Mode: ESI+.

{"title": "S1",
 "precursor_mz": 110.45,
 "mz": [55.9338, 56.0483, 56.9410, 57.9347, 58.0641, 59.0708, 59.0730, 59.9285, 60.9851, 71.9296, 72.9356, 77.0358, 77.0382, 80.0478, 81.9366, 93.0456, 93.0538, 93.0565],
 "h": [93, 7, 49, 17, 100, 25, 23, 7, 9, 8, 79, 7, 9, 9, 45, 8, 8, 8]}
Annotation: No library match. No confident formula. Eluted at 538 s.

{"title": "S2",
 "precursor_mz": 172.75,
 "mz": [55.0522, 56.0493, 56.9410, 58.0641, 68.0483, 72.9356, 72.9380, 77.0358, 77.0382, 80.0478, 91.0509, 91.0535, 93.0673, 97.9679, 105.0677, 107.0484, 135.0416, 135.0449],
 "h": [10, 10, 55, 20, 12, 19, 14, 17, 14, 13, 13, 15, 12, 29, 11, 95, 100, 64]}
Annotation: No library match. No confident formula. Eluted at 538 s.

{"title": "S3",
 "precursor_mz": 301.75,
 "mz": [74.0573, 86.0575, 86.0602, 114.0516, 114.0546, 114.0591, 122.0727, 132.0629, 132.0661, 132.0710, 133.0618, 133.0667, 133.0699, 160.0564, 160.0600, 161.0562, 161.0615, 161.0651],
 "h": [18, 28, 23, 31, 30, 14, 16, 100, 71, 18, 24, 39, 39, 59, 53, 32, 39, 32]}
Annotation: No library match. No confident formula. By mass alone: 86.0602 C4H8NO+. Eluted at 538 s.

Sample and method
Species named by the depositors: Water
Study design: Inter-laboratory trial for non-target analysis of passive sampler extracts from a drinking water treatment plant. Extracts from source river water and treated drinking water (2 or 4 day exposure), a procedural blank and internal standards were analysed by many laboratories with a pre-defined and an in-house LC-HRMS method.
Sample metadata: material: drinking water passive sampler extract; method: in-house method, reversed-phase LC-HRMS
